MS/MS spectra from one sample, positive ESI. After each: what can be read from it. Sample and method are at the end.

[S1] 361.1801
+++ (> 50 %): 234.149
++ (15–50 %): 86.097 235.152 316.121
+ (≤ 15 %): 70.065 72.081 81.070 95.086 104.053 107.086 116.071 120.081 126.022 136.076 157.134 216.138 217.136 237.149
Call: Losses from the precursor: C2H7N to 316.121. Small ions: 157.134 C8H17N2O+, 120.081 C8H10N+, 116.071 C5H10NO2+, 86.097 C5H12N+, 72.081 C4H10N+, 70.065 C4H8N+. Commonly read as 86.097 (leucine or isoleucine immonium), though other structures fit. Candidate ion formulas, none certain: C16H29N2O5S+ (97% of fragment height). RT = 2.1 min

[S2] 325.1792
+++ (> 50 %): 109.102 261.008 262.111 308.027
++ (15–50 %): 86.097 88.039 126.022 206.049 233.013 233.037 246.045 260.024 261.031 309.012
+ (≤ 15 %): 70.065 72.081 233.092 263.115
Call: Small ions: 109.102 C8H13+, 88.039 C3H6NO2+, 86.097 C5H12N+, 72.081 C4H10N+, 70.065 C4H8N+. Commonly read as 86.097 (leucine or isoleucine immonium), though other structures fit. RT = 1.6 min

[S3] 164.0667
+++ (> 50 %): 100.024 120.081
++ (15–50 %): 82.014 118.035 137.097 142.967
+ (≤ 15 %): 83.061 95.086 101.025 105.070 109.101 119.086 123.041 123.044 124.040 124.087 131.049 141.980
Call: Small ions: 119.086 C9H11+, 105.070 C8H9+, 95.086 C7H11+. RT = 2.2 min

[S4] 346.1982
+++ (> 50 %): 72.081 [C4H10N+]
++ (15–50 %): 70.066 [C4H8N+] 84.081 [C5H10N+] 86.097 [C5H12N+] 132.103 [C6H14NO2+] 187.108 [C8H15N2O3+] 201.124 [C9H17N2O3+] 204.176 [C14H22N+] 215.103 [C9H15N2O4+] 247.129 [C10H19N2O5+ loss of C5H9NO] 267.207
+ (≤ 15 %): 120.081 [C8H10N+] 136.076 [C8H10NO+] 169.098 [C8H13N2O2+] 203.122 229.119 [C10H17N2O4+] 265.159 329.211
Call: [M+H]+ of C15H27N3O6; a weak lead is Val-Asp-Ile, CCC(C)C(NC(=O)C(CC(=O)O)NC(=O)C(N)C(C)C)C(=O)O or something close to it. Class: Polypeptides. Confidence 0.51. RT = 1.9 min.
Structure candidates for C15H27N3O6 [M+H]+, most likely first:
  Val-Asp-Ile, CCC(C)C(NC(=O)C(CC(=O)O)NC(=O)C(N)C(C)C)C(=O)O 0.14
  Val-Asp-Leu, CC(C)CC(NC(=O)C(CC(=O)O)NC(=O)C(N)C(C)C)C(=O)O 0.06
  none of these 0.80

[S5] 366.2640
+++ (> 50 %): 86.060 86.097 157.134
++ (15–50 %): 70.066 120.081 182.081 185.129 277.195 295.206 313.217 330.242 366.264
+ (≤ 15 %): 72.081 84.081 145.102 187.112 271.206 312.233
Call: Losses from the precursor: 2 H2O to 330.242, 3 H2O to 312.233. Small ions: 157.134 C8H17N2O+, 145.102 C11H13+, 120.081 C8H10N+, 86.097 C5H12N+, 86.060 C4H8NO+, 84.081 C5H10N+, 72.081 C4H10N+, 70.066 C4H8N+. Commonly read as 120.081 (phenylalanine immonium), 86.097 (leucine or isoleucine immonium), 70.066 (proline immonium), though other structures fit. RT = 1.9 min

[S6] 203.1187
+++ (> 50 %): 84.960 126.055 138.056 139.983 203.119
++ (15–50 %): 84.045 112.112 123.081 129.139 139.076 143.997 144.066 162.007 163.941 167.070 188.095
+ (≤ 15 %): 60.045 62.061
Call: Small ions: 129.139 C7H17N2+, 123.081 C8H11O+, 84.045 C4H6NO+. Commonly read as 84.045 (glutamate or glutamine fragment), though other structures fit. RT = 1.6 min

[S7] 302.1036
+++ (> 50 %): 86.097 [C5H12N+] 148.004 [C2H7NNaO3S+] 284.093 [C11H19NNaO4S+ loss of H2O]
++ (15–50 %): 70.065 [C4H8N+] 72.081 [C4H10N+] 173.984 [C3H5NNaO4S+] 199.181
+ (≤ 15 %): 84.081 [C5H10N+] 84.960 109.101 [C8H13+] 120.081 [C8H10N+] 136.076 [C8H10NO+] 228.030 [C7H11NNaO4S+ loss of C4H10O] 237.909 256.883 285.096 285.185 302.103 [C11H21NNaO5S+ precursor]
Call: Ion formula probably C11H21NNaO5S+. Confidence 0.53. RT = 1.6 min

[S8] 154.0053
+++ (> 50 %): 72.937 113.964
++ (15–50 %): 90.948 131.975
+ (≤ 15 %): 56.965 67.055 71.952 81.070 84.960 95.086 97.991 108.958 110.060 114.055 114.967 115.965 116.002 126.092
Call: Likely inorganic or metal-containing ion. Confidence 0.80. RT = 1.5 min

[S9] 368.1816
+++ (> 50 %): 223.108 [C11H15N2O3+]
++ (15–50 %): 72.081 [C4H10N+] 110.072 [C5H8N3+] 136.076 [C8H10NO+] 224.112 262.111
+ (≤ 15 %): 60.045 [C2H6NO+] 70.066 [C4H8N+] 87.055 [C3H7N2O+] 109.101 [C8H13+] 113.071 [C5H9N2O+] 120.081 [C8H10N+] 157.076 [C10H9N2+] 166.061 [C7H8N3O2+] 178.087 [C10H12NO2+] 237.135 251.103 [C12H15N2O4+] 251.150 [C11H23O6+]
Call: [M+H]+ of C17H25N3O6; a weak lead is Ser-Tyr-Val, CC(C)C(NC(=O)C(Cc1ccc(O)cc1)NC(=O)C(N)CO)C(=O)O or something close to it. Confidence 0.65. RT = 1.5 min.
Structure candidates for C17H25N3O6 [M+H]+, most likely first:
  Ser-Tyr-Val, CC(C)C(NC(=O)C(Cc1ccc(O)cc1)NC(=O)C(N)CO)C(=O)O 0.65
  Tyr-Ser-Val, CC(C)C(NC(=O)C(CO)NC(=O)C(N)Cc1ccc(O)cc1)C(=O)O 0.05
  none of these 0.30

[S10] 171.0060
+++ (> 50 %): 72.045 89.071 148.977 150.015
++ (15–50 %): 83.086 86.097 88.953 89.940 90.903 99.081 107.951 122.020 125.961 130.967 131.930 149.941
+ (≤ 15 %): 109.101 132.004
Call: Likely inorganic or metal-containing ion. Confidence 0.80. RT = 1.8 min

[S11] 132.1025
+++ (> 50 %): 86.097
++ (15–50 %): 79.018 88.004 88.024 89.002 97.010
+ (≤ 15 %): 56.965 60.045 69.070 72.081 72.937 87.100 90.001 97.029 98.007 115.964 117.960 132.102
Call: Ion C6H14NO2+, likely [M+H]+ of C6H13NO2; structure open. Much of the strong signal is not assigned to this ion. RT = 1.9 min

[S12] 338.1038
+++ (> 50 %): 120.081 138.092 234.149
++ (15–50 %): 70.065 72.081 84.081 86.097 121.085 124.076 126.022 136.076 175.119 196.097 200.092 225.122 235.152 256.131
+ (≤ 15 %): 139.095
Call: Small ions: 138.092 C8H12NO+, 136.076 C8H10NO+, 124.076 C7H10NO+, 120.081 C8H10N+, 86.097 C5H12N+, 84.081 C5H10N+, 72.081 C4H10N+, 70.065 C4H8N+. Commonly read as 136.076 (tyrosine immonium), 120.081 (phenylalanine immonium), 86.097 (leucine or isoleucine immonium), though other structures fit. Candidate ion formulas, none certain: C14H21NNaO5S+ (74% of fragment height). RT = 2.1 min

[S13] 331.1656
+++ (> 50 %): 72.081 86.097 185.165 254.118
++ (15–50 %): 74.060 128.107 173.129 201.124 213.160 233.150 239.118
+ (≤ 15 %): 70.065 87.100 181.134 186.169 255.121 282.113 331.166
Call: Candidate ion formulas, none certain: C18H23N2O4+ (89% of fragment height). The first would be C18H22N2O4 as [M+H]+. If C18H23N2O4+: fragments: 282.113 C17H16NO3+, 254.118 C16H16NO2+, 239.118 C15H15N2O+, 201.124 C9H17N2O3+, 181.134 C10H17N2O+, 173.129 C8H17N2O2+, 128.107 C7H14NO+, 86.097 C5H12N+, 74.060 C3H8NO+, 72.081 C4H10N+, 70.065 C4H8N+. RT = 2.0 min

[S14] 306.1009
+++ (> 50 %): 163.076 [C10H11O2+]
++ (15–50 %): 135.081 [C9H11O+] 288.090 [C12H18NO5S+ loss of H2O]
+ (≤ 15 %): 70.065 [C4H8N+] 72.081 [C4H10N+] 86.097 [C5H12N+] 107.086 [C8H11+] 109.101 [C8H13+] 117.070 [C9H9+] 119.086 [C9H11+] 121.029 [C7H5O2+] 121.102 [C9H13+] 125.024 [C6H5O3+] 126.023 [C2H8NO3S+] 137.097 [C9H13O+] 164.079 165.092 [C10H13O2+] 181.086 [C10H13O3+]
Call: Ion C12H20NO6S+, likely [M+H]+ of C12H19NO6S; structure open. This scan alone may not settle the call. Confidence 0.72. RT = 2.0 min

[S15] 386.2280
+++ (> 50 %): 386.229 [C18H32N3O6+ precursor]
++ (15–50 %): 70.065 [C4H8N+] 72.081 [C4H10N+] 86.097 [C5H12N+] 110.072 [C5H8N3+] 156.077 [C6H10N3O2+] 229.155 [C11H21N2O3+] 340.223 [C17H30N3O4+ loss of CH2O2]
+ (≤ 15 %): 84.045 [C4H6NO+] 84.081 [C5H10N+] 95.061 [C5H7N2+] 112.087 [C5H10N3+] 116.071 [C5H10NO2+] 129.103 [C6H13N2O+] 136.076 [C8H10NO+] 175.119 217.118 [C9H17N2O4+] 232.929
Call: Ion formula probably C18H32N3O6+. Confidence 0.74. RT = 1.6 min

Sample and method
Source: Mus musculus
Mass spectrometer: Q Exactive
Study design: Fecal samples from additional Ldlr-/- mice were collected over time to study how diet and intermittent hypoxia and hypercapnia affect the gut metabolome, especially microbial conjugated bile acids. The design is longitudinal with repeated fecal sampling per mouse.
Sample metadata: material: feces
Study: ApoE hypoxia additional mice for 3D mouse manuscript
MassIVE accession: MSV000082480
